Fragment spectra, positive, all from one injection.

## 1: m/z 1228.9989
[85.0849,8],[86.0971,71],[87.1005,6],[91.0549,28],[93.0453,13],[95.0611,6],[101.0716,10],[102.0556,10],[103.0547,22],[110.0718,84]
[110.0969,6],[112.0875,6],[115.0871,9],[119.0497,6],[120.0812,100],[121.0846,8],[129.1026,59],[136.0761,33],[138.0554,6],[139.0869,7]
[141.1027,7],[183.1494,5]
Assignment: Small ions: 141.1027 C7H13N2O+, 138.0554 C7H8NO2+, 136.0761 C8H10NO+, 120.0812 C8H10N+, 115.0871 C5H11N2O+, 112.0875 C5H10N3+, 110.0969 C7H12N+, 110.0718 C5H8N3+, 103.0547 C8H7+, 102.0556 C4H8NO2+, 101.0716 C4H9N2O+, 95.0611 C5H7N2+, 93.0453 C5H5N2+, 91.0549 C7H7+, 86.0971 C5H12N+. No formula scored well. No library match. Eluted at 6.0 min.

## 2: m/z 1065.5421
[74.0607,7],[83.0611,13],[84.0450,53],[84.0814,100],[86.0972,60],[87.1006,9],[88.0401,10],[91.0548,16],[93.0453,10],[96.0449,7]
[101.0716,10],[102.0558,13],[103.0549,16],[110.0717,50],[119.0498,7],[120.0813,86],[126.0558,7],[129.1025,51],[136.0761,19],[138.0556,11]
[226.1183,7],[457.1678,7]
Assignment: Tentatively the lipid LPS 18:2 (C24H44NO9P, [2M+Na]+). Another ion of the same compound would help confirm this. Confidence 0.59. Eluted at 6.0 min.
Assigned peaks: 138.0556 = C7H8NO2+; 136.0761 = C8H10NO+; 129.1025 = C6H13N2O+; 126.0558 = C6H8NO2+; 120.0813 = C8H10N+; 119.0498 = C8H7O+; 103.0549 = C8H7+; 102.0558 = C4H8NO2+; 101.0716 = C4H9N2O+; 96.0449 = C5H6NO+; 93.0453 = C5H5N2+; 91.0548 = C7H7+; 88.0401 = C3H6NO2+; 86.0972 = C5H12N+; 84.0814 = C5H10N+; 84.0450 = C4H6NO+; 83.0611 = C4H7N2+; 74.0607 = C3H8NO+

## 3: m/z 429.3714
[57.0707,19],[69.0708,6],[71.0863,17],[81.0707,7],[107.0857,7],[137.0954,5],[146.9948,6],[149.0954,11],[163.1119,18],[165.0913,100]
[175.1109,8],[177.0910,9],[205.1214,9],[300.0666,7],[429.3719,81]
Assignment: Candidate ion formulas, none certain: C29H49O2+ (61% of fragment height). Assuming C29H49O2+: fragment formulas: 177.0910 C11H13O2+, 165.0913 C10H13O2+, 163.1119 C11H15O+, 107.0857 C8H11+, 81.0707 C6H9+, 71.0863 C5H11+, 69.0708 C5H9+, 57.0707 C4H9+. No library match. Eluted at 3.9 min.

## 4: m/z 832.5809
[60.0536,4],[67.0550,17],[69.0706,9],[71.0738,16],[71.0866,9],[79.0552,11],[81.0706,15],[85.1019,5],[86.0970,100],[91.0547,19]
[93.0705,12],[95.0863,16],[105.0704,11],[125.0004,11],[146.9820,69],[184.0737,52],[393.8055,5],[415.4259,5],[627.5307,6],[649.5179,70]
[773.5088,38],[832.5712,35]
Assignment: Best ion formula, uncertain: C46H84NNaO8P+. Likely class: Glycerophospholipids. Confidence 0.57. Eluted at 4.7 min.
Assigned peaks: 146.9820 = C2H5NaO4P+; 105.0704 = C8H9+; 95.0863 = C7H11+; 93.0705 = C7H9+; 91.0547 = C7H7+; 86.0970 = C5H12N+; 85.1019 = C6H13+; 81.0706 = C6H9+; 79.0552 = C6H7+; 71.0866 = C5H11+; 69.0706 = C5H9+; 67.0550 = C5H7+

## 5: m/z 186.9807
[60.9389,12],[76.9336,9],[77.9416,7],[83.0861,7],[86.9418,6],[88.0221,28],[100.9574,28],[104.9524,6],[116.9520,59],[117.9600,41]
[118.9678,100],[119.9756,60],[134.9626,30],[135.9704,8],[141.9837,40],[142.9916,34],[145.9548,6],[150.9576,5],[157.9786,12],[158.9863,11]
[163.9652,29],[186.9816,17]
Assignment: Likely inorganic or metal-containing ion. Confidence 0.80. Eluted at 3.8 min.

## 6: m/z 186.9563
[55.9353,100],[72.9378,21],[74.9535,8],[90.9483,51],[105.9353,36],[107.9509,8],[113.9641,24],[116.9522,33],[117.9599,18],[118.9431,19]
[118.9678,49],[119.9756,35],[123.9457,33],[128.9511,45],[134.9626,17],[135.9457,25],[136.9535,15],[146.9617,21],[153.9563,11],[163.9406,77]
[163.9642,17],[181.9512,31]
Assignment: Likely inorganic or metal-containing ion. Confidence 0.80. Eluted at 7.5 min.

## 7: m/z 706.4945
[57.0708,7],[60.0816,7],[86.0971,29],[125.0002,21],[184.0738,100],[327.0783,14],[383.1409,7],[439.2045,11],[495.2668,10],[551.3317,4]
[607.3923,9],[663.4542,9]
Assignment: Small ions: 86.0971 C5H12N+, 60.0816 C3H10N+, 57.0708 C4H9+. No formula scored well. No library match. Eluted at 5.3 min.

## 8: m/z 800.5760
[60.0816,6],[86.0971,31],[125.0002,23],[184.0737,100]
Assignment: Best ion formula, uncertain: C44H83NO9P+. Likely class: Glycerophospholipids. Confidence 0.88. Eluted at 4.0 min.
Assigned peaks: 184.0737 = C5H15NO4P+; 125.0002 = C2H6O4P+; 86.0971 = C5H12N+; 60.0816 = C3H10N+

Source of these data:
Source: Mus musculus
Instrument: Q Exactive Plus
Preparation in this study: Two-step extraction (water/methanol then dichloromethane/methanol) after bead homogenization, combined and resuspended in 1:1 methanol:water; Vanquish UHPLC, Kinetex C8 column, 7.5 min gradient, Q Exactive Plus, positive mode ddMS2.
Sample: extract: methanol-water then dichloromethane-methanol; method: C8 reverse phase, positive polarity, ddMS2, Q Exactive Plus; material: lung tissue; latitude and longitude as deposited: 35.19 N, 97.44 W; treatment: influenza A virus infection; health: influenza
Data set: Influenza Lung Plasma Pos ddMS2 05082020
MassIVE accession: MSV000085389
